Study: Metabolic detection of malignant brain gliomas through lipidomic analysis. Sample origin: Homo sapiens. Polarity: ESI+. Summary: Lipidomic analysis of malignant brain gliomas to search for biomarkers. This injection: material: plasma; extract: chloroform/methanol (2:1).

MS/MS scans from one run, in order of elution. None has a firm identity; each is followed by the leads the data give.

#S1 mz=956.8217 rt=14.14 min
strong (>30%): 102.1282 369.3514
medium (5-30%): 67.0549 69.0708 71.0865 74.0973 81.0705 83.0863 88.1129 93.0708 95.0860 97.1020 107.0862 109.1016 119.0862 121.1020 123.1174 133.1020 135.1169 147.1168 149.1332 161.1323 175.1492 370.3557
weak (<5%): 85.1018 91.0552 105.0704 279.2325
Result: By mass alone: 161.1323 C12H17+, 149.1332 C11H17+, 147.1168 C11H15+, 135.1169 C10H15+, 133.1020 C10H13+, 123.1174 C9H15+, 121.1020 C9H13+, 119.0862 C9H11+, 109.1016 C8H13+, 107.0862 C8H11+, 102.1282 C6H16N+, 97.1020 C7H13+, 95.0860 C7H11+, 93.0708 C7H9+, 88.1129 C5H14N+, 83.0863 C6H11+, 81.0705 C6H9+, 74.0973 C4H12N+, 71.0865 C5H11+, 69.0708 C5H9+, 67.0549 C5H7+. No confident formula. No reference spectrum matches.

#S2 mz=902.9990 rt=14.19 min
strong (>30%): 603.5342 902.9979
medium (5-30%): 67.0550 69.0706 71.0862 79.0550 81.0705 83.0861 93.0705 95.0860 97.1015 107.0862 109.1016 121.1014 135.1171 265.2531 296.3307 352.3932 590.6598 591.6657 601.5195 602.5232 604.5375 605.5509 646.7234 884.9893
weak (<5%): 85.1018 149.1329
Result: Neutral losses: H2O to 884.9893. By mass alone: 149.1329 C11H17+, 135.1171 C10H15+, 121.1014 C9H13+, 109.1016 C8H13+, 107.0862 C8H11+, 97.1015 C7H13+, 95.0860 C7H11+, 93.0705 C7H9+, 85.1018 C6H13+, 83.0861 C6H11+, 81.0705 C6H9+, 79.0550 C6H7+, 71.0862 C5H11+, 69.0706 C5H9+, 67.0550 C5H7+. No confident formula. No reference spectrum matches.

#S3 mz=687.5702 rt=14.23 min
strong (>30%): 319.2253 [C18H32NaO3+] 687.5688 [C45H76NaO3+ precursor]
medium (5-30%): 73.0475
weak (<5%): 59.0614 69.0705 [C5H9+] 73.0292 [C3H5O2+] 81.0705 [C6H9+] 90.9771 91.0580 147.1174 [C11H15+] 277.0687 277.0998 301.2140 [C18H30NaO2+] 323.8219 351.1919 [C21H28NaO3+] 361.0289 369.3492 377.8204 430.0860 521.2656 553.5694 669.3002
Result: Likely formula C45H76O3 ([M+Na]+, ion C45H76NaO3+). Class: Steroids and steroid derivatives. A better scan would help confirm this. (p = 0.75)

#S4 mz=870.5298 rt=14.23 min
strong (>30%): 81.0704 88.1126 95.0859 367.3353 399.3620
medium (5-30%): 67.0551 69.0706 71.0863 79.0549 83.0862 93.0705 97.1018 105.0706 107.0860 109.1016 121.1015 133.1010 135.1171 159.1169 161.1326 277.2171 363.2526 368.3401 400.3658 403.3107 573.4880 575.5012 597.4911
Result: By mass alone: 161.1326 C12H17+, 159.1169 C12H15+, 135.1171 C10H15+, 133.1010 C10H13+, 121.1015 C9H13+, 109.1016 C8H13+, 107.0860 C8H11+, 105.0706 C8H9+, 97.1018 C7H13+, 95.0859 C7H11+, 93.0705 C7H9+, 88.1126 C5H14N+, 83.0862 C6H11+, 81.0704 C6H9+, 79.0549 C6H7+, 71.0863 C5H11+, 69.0706 C5H9+, 67.0551 C5H7+. No confident formula. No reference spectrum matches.

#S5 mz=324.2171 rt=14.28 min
strong (>30%): 149.0234 [C8H5O3+]
medium (5-30%): 150.0268 205.0859
Result: Tentatively 2-O-(3-methylbutyl) 1-O-pentyl benzene-1,2-dicarboxylate, CCCCCOC(=O)c1ccccc1C(=O)OCCC(C)C or a related isomer (C18H26O4, [M+NH4]+). Class: Benzene and substituted derivatives. (p = 0.51)

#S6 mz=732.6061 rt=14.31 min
strong (>30%): 369.3514 [C27H45+]
medium (5-30%): 67.0549 [C5H7+] 81.0706 [C6H9+] 83.0862 [C6H11+] 93.0704 [C7H9+] 95.0861 [C7H11+] 97.1017 [C7H13+] 105.0704 [C8H9+] 107.0860 [C8H11+] 109.1015 [C8H13+] 119.0858 [C9H11+] 121.1015 [C9H13+] 123.1170 [C9H15+] 133.1012 [C10H13+] 135.1168 [C10H15+] 147.1168 [C11H15+] 149.1326 [C11H17+] 161.1322 [C12H17+] 175.1479 [C13H19+] 189.1637 [C14H21+] 370.3546
weak (<5%): 69.0705 [C5H9+] 159.1164 203.1800 [C15H23+]
Result: Tentative composition C47H83KNO2+. This ion alone may not settle the call. (p = 0.61)

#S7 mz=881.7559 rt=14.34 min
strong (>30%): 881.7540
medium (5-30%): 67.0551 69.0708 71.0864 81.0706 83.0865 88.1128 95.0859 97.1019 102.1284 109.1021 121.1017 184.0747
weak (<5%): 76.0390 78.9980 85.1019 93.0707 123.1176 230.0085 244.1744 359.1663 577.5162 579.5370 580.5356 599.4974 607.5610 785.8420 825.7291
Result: By mass alone: 123.1176 C9H15+, 121.1017 C9H13+, 109.1021 C8H13+, 102.1284 C6H16N+, 97.1019 C7H13+, 95.0859 C7H11+, 93.0707 C7H9+, 88.1128 C5H14N+, 85.1019 C6H13+, 83.0865 C6H11+, 81.0706 C6H9+, 76.0390 C2H6NO2+, 71.0864 C5H11+, 69.0708 C5H9+, 67.0551 C5H7+. No confident formula. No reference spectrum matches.

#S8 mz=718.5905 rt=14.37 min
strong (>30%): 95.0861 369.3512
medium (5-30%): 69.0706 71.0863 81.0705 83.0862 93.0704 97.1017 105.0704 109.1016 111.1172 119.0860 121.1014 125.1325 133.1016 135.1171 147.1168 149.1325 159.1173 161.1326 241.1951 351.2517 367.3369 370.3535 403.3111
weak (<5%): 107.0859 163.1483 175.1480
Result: By mass alone: 161.1326 C12H17+, 159.1173 C12H15+, 149.1325 C11H17+, 147.1168 C11H15+, 135.1171 C10H15+, 133.1016 C10H13+, 125.1325 C9H17+, 121.1014 C9H13+, 119.0860 C9H11+, 111.1172 C8H15+, 109.1016 C8H13+, 105.0704 C8H9+, 97.1017 C7H13+, 95.0861 C7H11+, 93.0704 C7H9+, 83.0862 C6H11+, 81.0705 C6H9+, 71.0863 C5H11+, 69.0706 C5H9+. No confident formula. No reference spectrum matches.

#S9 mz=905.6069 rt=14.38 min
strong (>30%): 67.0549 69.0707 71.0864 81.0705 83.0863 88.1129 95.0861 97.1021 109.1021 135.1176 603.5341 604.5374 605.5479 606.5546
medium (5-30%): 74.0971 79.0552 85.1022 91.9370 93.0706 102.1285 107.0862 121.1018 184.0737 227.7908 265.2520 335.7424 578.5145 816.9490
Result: By mass alone: 135.1176 C10H15+, 121.1018 C9H13+, 109.1021 C8H13+, 107.0862 C8H11+, 102.1285 C6H16N+, 97.1021 C7H13+, 95.0861 C7H11+, 93.0706 C7H9+, 88.1129 C5H14N+, 85.1022 C6H13+, 83.0863 C6H11+, 81.0705 C6H9+, 79.0552 C6H7+, 74.0971 C4H12N+, 71.0864 C5H11+, 69.0707 C5H9+, 67.0549 C5H7+. No confident formula. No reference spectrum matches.

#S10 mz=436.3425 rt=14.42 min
strong (>30%): 149.0234 [C8H5O3+]
medium (5-30%): 57.0707 [C4H9+] 71.0863 [C5H11+] 150.0264 167.0340 [C8H7O4+] 279.1589 [C16H23O4+]
weak (<5%): 88.1127 113.1332
Result: Likely formula C26H42O4 ([M+NH4]+, ion C26H46NO4+). Class: Benzene and substituted derivatives. (p = 0.92).
Ranked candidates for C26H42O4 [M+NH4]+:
- Dinonyl phthalate, CCCCCCCCCOC(=O)c1ccccc1C(=O)OCCCCCCCCC: 0.11
- Octyl decyl phthalate, CCCCCCCCCCOC(=O)c1ccccc1C(=O)OCCCCCCCC: 0.05
- 1-O-heptyl 2-O-undecyl benzene-1,2-dicarboxylate, CCCCCCCCCCCOC(=O)c1ccccc1C(=O)OCCCCCCC: 0.04
- bis(2-ethylheptyl) benzene-1,2-dicarboxylate, CCCCCC(CC)COC(=O)c1ccccc1C(=O)OCC(CC)CCCCC: 0.03
- something else: 0.77

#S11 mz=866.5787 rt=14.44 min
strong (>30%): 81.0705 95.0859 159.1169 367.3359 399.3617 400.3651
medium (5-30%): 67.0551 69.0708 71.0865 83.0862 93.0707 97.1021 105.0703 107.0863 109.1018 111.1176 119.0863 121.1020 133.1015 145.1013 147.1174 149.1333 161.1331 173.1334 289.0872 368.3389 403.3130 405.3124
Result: By mass alone: 173.1334 C13H17+, 161.1331 C12H17+, 159.1169 C12H15+, 149.1333 C11H17+, 147.1174 C11H15+, 145.1013 C11H13+, 133.1015 C10H13+, 121.1020 C9H13+, 119.0863 C9H11+, 111.1176 C8H15+, 109.1018 C8H13+, 107.0863 C8H11+, 105.0703 C8H9+, 97.1021 C7H13+, 95.0859 C7H11+, 93.0707 C7H9+, 83.0862 C6H11+, 81.0705 C6H9+, 71.0865 C5H11+, 69.0708 C5H9+, 67.0551 C5H7+. No confident formula. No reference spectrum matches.

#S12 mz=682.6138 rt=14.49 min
strong (>30%): 81.0705 [C6H9+] 95.0861 [C7H11+] 109.1014 [C8H13+] 147.1169 [C11H15+] 159.1168 [C12H15+] 161.1325 [C12H17+] 367.3359 [C27H43+] 369.3516 [C27H45+] 385.3465 [C27H45O+]
medium (5-30%): 67.0549 [C5H7+] 69.0708 [C5H9+] 71.0862 [C5H11+] 83.0859 [C6H11+] 93.0705 [C7H9+] 97.1018 [C7H13+] 105.0702 [C8H9+] 107.0860 [C8H11+] 119.0860 [C9H11+] 121.1016 [C9H13+] 123.1171 [C9H15+] 131.0859 [C10H11+] 133.1014 [C10H13+] 135.1170 [C10H15+] 145.1012 [C11H13+] 149.1328 [C11H17+] 213.1644 [C16H21+] 368.3399 370.3543
Result: Tentatively 24-hydroxycholesterol 3-linoleoate, CCCCCC=CCC=CCCCCCCCC(=O)OC1CCC2(C)C(=CCC3C2CCC2(C)C(C(C)CCC(O)C(C)C)CCC32)C1 or a related isomer (C45H76O3, [M+NH4]+). (p = 0.50)

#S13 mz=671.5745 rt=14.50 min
strong (>30%): 671.5749 [C45H76NaO2+ precursor]
medium (5-30%): 73.0291 [C3H5O2+] 119.0855 [C9H11+] 303.2299 [C18H32NaO2+] 369.3503
weak (<5%): 57.0706 [C4H9+] 59.0611 71.0864 [C5H11+] 81.0703 [C6H9+] 88.1125 95.0861 [C7H11+] 105.0700 [C8H9+] 109.1018 [C8H13+] 121.1013 [C9H13+] 135.1174 [C10H15+] 147.1170 [C11H15+] 149.1325 [C11H17+] 161.1326 [C12H17+] 370.3561 399.3621
Result: Tentatively the lipid CE 18:2 (C45H76O2, [M+Na]+). (p = 0.51)

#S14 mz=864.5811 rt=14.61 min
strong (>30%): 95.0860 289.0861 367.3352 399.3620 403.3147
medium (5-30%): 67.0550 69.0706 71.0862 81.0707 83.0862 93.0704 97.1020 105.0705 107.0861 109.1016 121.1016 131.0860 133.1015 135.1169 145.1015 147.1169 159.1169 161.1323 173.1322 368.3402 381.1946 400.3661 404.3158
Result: By mass alone: 161.1323 C12H17+, 159.1169 C12H15+, 147.1169 C11H15+, 145.1015 C11H13+, 135.1169 C10H15+, 133.1015 C10H13+, 131.0860 C10H11+, 121.1016 C9H13+, 109.1016 C8H13+, 107.0861 C8H11+, 105.0705 C8H9+, 97.1020 C7H13+, 95.0860 C7H11+, 93.0704 C7H9+, 83.0862 C6H11+, 81.0707 C6H9+, 71.0862 C5H11+, 69.0706 C5H9+, 67.0550 C5H7+. No confident formula. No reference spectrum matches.

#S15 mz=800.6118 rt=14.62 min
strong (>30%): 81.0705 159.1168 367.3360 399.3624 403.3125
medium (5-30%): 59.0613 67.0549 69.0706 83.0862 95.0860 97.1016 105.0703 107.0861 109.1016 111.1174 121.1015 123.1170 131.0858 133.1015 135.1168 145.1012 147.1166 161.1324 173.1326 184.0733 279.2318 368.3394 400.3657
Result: By mass alone: 173.1326 C13H17+, 161.1324 C12H17+, 159.1168 C12H15+, 147.1166 C11H15+, 145.1012 C11H13+, 135.1168 C10H15+, 133.1015 C10H13+, 131.0858 C10H11+, 123.1170 C9H15+, 121.1015 C9H13+, 111.1174 C8H15+, 109.1016 C8H13+, 107.0861 C8H11+, 105.0703 C8H9+, 97.1016 C7H13+, 95.0860 C7H11+, 83.0862 C6H11+, 81.0705 C6H9+, 69.0706 C5H9+, 67.0549 C5H7+, 59.0613 C2H7N2+. No confident formula. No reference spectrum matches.

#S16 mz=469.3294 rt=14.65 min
strong (>30%): 469.3291 [C28H46NaO4+ precursor]
medium (5-30%): 57.0707 [C4H9+] 71.0864 [C5H11+] 85.1018 [C6H13+] 88.1124 101.0601 [C5H9O2+] 111.0443 [C6H7O2+] 129.0551 [C6H9O3+]
weak (<5%): 59.0611 62.9732 71.0895 80.9486 90.9768 91.9369 147.0653 [C6H11O4+] 164.1735 183.8164 193.2168 217.1008 269.2097 [C14H30NaO3+] 322.0443 329.1724 [C18H26NaO4+]
Result: Tentative composition C28H46NaO4+. This ion alone may not settle the call. (p = 0.67)

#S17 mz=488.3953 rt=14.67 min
strong (>30%): 57.0707 [C4H9+] 127.1119 [C8H15O+] 327.2528 [C19H35O4+]
medium (5-30%): 59.0611 74.0973 80.9486 90.9771 109.1015 [C8H13+] 226.9510 328.2564
weak (<5%): 67.0549 [C5H7+] 73.0290 [C3H5O2+] 216.9232
Result: Tentative composition C27H54NO6+.

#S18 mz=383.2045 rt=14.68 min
strong (>30%): 383.2039 [C18H32NaO7+ precursor]
medium (5-30%): 59.0613 81.0704 [C6H9+] 88.1128 103.0757 [C5H11O2+]
weak (<5%): 59.0499 [C3H7O+] 69.0710 [C5H9+] 74.0973 80.9486 85.1019 [C6H13+] 87.0450 [C4H7O2+] 95.0864 [C7H11+] 102.1282 103.9923 107.0494 [C7H7O+] 109.1014 [C8H13+] 111.1174 [C8H15+] 119.9230 135.1178 [C10H15+] 147.1166 [C11H15+] 175.1336 [C9H19O3+] 178.1245 267.1198 [C12H20NaO5+] 281.1365 [C13H22NaO5+] 301.1477 307.8671 327.1423 [C14H24NaO7+ (loss of C4H8)] 338.3420
Result: Tentative composition C18H32NaO7+. (p = 0.72)

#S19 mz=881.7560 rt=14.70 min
strong (>30%): 881.7546 [C55H102NaO6+ precursor]
medium (5-30%): 67.0550 [C5H7+] 69.0706 [C5H9+] 81.0703 [C6H9+] 85.1017 [C6H13+] 91.9356 95.0861 [C7H11+] 102.1281
weak (<5%): 71.0864 [C5H11+] 79.0548 [C6H7+] 82.8980 83.0860 [C6H11+] 88.1126 93.0703 [C7H9+] 109.1016 [C8H13+] 111.1173 [C8H15+] 277.0665 327.8804 579.5294 580.5366 623.2317 647.7311 685.0263
Result: Likely formula C55H102O6 ([M+Na]+, ion C55H102NaO6+). Class: Glycerolipids. A better scan would help confirm this. (p = 0.85)
